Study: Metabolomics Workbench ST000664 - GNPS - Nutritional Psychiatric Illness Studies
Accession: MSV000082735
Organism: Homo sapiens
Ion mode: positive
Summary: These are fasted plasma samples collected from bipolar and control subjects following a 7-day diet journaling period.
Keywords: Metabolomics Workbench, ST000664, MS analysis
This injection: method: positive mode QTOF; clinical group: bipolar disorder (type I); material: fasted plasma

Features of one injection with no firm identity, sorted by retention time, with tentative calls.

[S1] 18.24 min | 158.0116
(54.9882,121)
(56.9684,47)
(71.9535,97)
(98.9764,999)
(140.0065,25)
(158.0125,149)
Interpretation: Reads as inorganic or metal-containing ion. Confidence 0.80.

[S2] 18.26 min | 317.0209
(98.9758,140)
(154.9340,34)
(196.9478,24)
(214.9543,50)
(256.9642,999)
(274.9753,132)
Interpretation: Reads as inorganic or metal-containing ion. Confidence 0.80.

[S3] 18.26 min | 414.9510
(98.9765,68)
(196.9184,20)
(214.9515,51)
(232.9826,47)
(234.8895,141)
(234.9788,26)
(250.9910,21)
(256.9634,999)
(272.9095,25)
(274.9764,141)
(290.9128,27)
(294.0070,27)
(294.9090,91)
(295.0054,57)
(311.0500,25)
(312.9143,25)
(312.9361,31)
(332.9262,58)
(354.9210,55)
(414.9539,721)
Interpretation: Reads as inorganic or metal-containing ion. Confidence 0.80.

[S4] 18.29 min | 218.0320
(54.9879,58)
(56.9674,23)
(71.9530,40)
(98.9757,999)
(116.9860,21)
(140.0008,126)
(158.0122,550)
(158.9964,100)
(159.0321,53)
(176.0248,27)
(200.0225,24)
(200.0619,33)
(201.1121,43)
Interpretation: Likely calcium adduct ion: CaC6H12NO5+. Confidence 0.62.

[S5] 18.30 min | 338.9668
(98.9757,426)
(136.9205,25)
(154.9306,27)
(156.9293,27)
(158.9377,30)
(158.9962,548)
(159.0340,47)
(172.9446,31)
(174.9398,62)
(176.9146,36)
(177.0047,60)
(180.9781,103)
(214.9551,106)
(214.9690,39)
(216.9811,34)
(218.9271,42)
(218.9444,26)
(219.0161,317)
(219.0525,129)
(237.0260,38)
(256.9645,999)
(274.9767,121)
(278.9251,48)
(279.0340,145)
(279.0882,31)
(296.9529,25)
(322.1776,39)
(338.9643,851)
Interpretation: Reads as inorganic or metal-containing ion. Confidence 0.80.

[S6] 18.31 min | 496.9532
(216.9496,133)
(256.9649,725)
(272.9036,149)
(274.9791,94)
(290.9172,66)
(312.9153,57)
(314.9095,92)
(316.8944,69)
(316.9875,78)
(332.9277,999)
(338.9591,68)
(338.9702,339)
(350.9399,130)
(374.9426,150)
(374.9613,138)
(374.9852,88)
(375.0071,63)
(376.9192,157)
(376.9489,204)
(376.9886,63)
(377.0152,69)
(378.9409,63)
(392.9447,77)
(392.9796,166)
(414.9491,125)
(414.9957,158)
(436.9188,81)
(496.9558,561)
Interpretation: Reads as inorganic or metal-containing ion. This scan alone may not settle the call. Confidence 0.52.

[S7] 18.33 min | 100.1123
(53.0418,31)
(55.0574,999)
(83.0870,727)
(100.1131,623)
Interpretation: Ion formula C6H14N+; adduct and structure open.

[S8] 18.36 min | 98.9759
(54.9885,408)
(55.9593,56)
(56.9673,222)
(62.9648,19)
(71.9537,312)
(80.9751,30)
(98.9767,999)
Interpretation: Reads as inorganic or metal-containing ion. Confidence 0.80.

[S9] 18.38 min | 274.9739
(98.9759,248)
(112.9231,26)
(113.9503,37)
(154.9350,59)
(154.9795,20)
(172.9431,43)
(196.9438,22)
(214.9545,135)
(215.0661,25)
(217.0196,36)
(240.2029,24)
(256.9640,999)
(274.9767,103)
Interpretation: Reads as inorganic or metal-containing ion. Confidence 0.80.

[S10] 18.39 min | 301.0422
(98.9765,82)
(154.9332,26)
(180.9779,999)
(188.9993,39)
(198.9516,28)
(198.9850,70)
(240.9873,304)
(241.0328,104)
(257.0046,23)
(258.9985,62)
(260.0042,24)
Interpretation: Reads as inorganic or metal-containing ion. Confidence 0.80.

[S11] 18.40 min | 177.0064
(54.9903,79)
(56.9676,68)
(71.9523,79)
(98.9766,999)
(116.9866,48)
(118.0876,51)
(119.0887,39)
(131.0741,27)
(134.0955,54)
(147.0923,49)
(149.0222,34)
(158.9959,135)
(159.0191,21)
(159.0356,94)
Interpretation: Reads as metal adduct ion. Confidence 0.59.

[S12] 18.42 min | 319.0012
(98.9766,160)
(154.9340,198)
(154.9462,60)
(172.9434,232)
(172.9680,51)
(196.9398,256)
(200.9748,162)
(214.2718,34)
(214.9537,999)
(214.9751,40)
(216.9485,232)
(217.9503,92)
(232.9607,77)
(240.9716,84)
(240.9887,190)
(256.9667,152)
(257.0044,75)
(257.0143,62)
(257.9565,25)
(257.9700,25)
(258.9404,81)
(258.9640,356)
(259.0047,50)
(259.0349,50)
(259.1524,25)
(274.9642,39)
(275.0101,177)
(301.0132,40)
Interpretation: Reads as inorganic or metal-containing ion. Confidence 0.80.

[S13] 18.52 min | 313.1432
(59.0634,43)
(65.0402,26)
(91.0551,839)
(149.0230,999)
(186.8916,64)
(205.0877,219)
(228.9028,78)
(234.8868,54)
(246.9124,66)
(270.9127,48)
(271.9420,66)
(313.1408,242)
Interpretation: Likely Benzyl butyl phthalate, CCCCOC(=O)c1ccccc1C(=O)OCc1ccccc1 or a close isomer (C19H20O4, [M+H]+). Class: Benzene and substituted derivatives. This scan alone may not settle the call. Confidence 0.79.
Ranked candidates for C19H20O4 [M+H]+: Benzyl butyl phthalate, CCCCOC(=O)c1ccccc1C(=O)OCc1ccccc1, p=0.79; other, p=0.21
Peak assignments: 91.0551 = C7H7+; 149.0230 = C8H5O3+; 313.1408 = C19H21O4+ precursor

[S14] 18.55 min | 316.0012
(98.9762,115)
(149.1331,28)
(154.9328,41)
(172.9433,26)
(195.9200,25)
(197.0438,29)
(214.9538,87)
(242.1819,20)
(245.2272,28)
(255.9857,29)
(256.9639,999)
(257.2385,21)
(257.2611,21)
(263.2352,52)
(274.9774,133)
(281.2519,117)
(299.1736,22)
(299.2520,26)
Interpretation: Reads as inorganic or metal-containing ion. Confidence 0.80.

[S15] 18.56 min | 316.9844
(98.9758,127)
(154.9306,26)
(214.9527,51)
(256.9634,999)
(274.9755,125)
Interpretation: Reads as inorganic or metal-containing ion. Confidence 0.80.
